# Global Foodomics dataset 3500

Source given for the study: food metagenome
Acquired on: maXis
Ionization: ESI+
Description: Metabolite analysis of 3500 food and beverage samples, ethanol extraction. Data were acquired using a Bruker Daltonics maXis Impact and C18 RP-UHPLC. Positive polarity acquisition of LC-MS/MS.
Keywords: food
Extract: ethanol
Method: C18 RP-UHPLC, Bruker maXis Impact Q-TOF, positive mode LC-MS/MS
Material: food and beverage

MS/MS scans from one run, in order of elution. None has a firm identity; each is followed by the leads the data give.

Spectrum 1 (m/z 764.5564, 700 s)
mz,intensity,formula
86.096,20,
93.069,18,
146.980,246,C2H5NaO4P+
164.003,20,
164.990,22,
184.073,999,
185.075,52,
279.264,43,
559.511,59,
560.511,22,
581.489,43,
582.485,26,
705.483,281,C39H71NaO7P+ (loss of C3H9N)
706.488,117,
707.493,32,
764.559,299,C42H80NNaO7P+ (precursor)
Tentative composition C42H80NNaO7P+. (p = 0.64)

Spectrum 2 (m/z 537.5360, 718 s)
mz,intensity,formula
254.247,17,
281.293,159,C18H37N2+
282.278,999,C18H36NO+
283.282,218,
284.284,33,
285.813,11,
299.304,201,C18H39N2O+
300.307,60,
310.312,12,
363.785,13,
381.796,15,
537.533,34,C34H69N2O2+ (precursor)
Tentatively N-[2-(hexadecanoylamino)ethyl]hexadecanamide, CCCCCCCCCCCCCCCC(=O)NCCNC(=O)CCCCCCCCCCCCCCC or a related isomer (C34H68N2O2, [M+H]+). Class: Fatty Acyls. (p = 0.68).
Candidates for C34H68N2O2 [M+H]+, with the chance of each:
  N-[2-(hexadecanoylamino)ethyl]hexadecanamide, CCCCCCCCCCCCCCCC(=O)NCCNC(=O)CCCCCCCCCCCCCCC: 0.68
  other: 0.32

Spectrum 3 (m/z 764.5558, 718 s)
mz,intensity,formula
101.070,82,
146.980,240,C2H5NaO4P+
184.071,999,
185.077,42,
279.267,159,C19H35O+
559.509,118,
560.513,88,
581.492,102,C39H65O3+ (loss of C3H15NNaO4P)
649.509,34,
705.482,535,C39H71NaO7P+ (loss of C3H9N)
706.488,269,
707.479,63,
761.501,35,
761.590,32,
764.556,456,C42H80NNaO7P+ (precursor)
Tentative composition C42H80NNaO7P+. (p = 0.64)

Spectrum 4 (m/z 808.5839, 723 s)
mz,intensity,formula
86.094,47,
146.980,664,C2H5NaO4P+
173.987,61,
184.072,274,
603.532,272,
604.538,99,
625.517,530,
626.520,244,
627.526,47,
749.508,568,C41H75NaO8P+ (loss of C3H9N)
750.512,275,
751.521,88,C41H77NaO8P+ (loss of C3H7N)
805.560,49,
808.581,999,C44H84NNaO8P+ (precursor)
Ion C44H84NNaO8P+, likely [M+Na]+ of C44H84NO8P; structure open. Class: Glycerophospholipids. (p = 0.70)

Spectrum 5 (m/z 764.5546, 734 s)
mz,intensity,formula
86.094,33,
101.071,49,
104.107,37,
146.980,345,C2H5NaO4P+
164.991,33,
184.071,999,
185.076,50,
279.268,115,C19H35O+
559.521,49,
581.486,86,
649.511,46,
705.483,509,C39H71NaO7P+ (loss of C3H9N)
706.482,175,
707.492,50,C39H73NaO7P+ (loss of C3H7N)
761.585,52,
764.556,423,C42H80NNaO7P+ (precursor)
Tentative composition C42H80NNaO7P+. (p = 0.64)

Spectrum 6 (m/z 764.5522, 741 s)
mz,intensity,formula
101.070,93,
146.980,510,C2H5NaO4P+
184.071,999,
185.071,89,
279.265,116,
559.511,111,
581.491,123,C39H65O3+ (loss of C3H15NNaO4P)
582.494,42,
705.480,553,C39H71NaO7P+ (loss of C3H9N)
706.489,289,
707.498,62,C39H73NaO7P+ (loss of C3H7N)
764.555,506,C42H80NNaO7P+ (precursor)
Tentative composition C42H80NNaO7P+. (p = 0.64)

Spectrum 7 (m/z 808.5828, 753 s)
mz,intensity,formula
146.980,590,C2H5NaO4P+
184.071,188,
603.534,255,C39H71O4+
604.539,111,
625.515,526,
626.530,179,
749.512,464,
750.511,268,
751.516,104,
805.554,58,
808.582,999,C44H84NNaO8P+ (precursor)
The ion is C44H84NNaO8P+. Class: Glycerophospholipids. (p = 0.95)

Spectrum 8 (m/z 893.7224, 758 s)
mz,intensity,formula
293.209,93,
294.211,13,
295.220,17,C16H32NaO3+
573.481,12,
575.500,18,
591.491,17,
601.518,28,C39H69O4+
611.465,49,C39H63O5+
612.466,20,
613.478,84,
614.485,40,
615.489,16,
623.502,24,C41H67O4+
624.500,22,
643.537,14,C43H72NaO2+
893.721,999,C55H98NaO7+ (precursor)
Tentative composition C55H98NaO7+.

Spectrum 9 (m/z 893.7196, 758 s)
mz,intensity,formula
293.208,138,
294.211,28,
295.222,21,
591.503,14,C39H68NaO2+
601.520,22,
602.523,11,
611.463,63,
612.469,28,
613.479,85,
614.481,43,
615.495,31,
623.499,26,
624.497,16,
643.525,15,
891.618,11,
893.721,999,C55H98NaO7+ (precursor)
Tentative composition C55H98NaO7+.

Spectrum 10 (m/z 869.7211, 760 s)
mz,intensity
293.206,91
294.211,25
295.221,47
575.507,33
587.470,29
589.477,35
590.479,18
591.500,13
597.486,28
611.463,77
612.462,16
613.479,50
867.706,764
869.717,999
Tentative composition C53H98NaO7+.

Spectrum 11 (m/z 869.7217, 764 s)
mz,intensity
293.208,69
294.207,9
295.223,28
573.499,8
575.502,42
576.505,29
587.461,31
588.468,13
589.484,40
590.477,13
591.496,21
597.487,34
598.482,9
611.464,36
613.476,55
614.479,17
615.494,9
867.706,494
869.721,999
Tentative composition C53H98NaO7+.

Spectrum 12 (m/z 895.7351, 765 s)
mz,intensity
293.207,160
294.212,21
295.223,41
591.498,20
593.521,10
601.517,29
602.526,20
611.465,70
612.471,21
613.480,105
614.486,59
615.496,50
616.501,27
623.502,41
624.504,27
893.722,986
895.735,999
The ion is C55H100NaO7+.

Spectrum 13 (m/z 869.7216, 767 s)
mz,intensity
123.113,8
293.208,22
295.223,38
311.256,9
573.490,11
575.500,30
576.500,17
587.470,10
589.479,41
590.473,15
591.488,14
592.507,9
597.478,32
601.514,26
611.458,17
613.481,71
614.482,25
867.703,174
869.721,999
Tentative composition C53H98NaO7+.

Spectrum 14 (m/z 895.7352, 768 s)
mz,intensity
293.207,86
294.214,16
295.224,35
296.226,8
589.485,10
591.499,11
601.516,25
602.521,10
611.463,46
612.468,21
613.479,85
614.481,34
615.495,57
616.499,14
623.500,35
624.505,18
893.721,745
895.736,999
The ion is C55H100NaO7+.

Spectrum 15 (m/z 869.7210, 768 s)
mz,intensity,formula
263.238,9,
295.220,28,
567.499,14,
573.492,14,
574.493,11,
575.502,40,C37H67O4+
576.508,27,
589.482,35,C37H65O5+
590.483,12,
591.501,25,
592.504,13,
597.484,38,C39H65O4+
598.488,9,
601.525,36,
602.523,17,
613.476,69,C39H65O5+
614.482,36,
867.705,93,
869.720,999,C55H97O7+ (precursor)
Tentative composition C55H97O7+. (p = 0.69)

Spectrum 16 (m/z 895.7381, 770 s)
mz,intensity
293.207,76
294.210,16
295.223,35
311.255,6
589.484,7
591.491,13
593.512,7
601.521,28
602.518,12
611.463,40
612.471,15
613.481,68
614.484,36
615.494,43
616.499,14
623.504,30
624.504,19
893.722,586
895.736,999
The ion is C55H100NaO7+.

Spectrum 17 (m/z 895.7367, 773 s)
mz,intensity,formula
293.208,35,
294.209,8,
295.222,39,
296.229,8,
591.499,14,
593.502,6,
594.515,5,
601.516,30,
602.522,13,
611.463,16,C37H64NaO5+
612.468,7,
613.478,68,
614.483,32,
615.497,47,C39H67O5+
616.499,21,
623.499,32,C39H68NaO4+
624.504,16,
893.722,219,
895.737,999,C55H100NaO7+ (precursor)
The ion is C55H100NaO7+. Class: Glycerolipids. (p = 0.97)

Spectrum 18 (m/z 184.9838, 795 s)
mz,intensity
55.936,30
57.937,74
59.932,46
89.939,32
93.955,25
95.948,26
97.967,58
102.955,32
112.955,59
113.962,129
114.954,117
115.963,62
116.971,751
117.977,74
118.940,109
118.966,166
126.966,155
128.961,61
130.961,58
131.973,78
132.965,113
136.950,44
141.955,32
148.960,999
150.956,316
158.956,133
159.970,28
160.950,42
Likely inorganic or metal-containing ion. (p = 0.80)
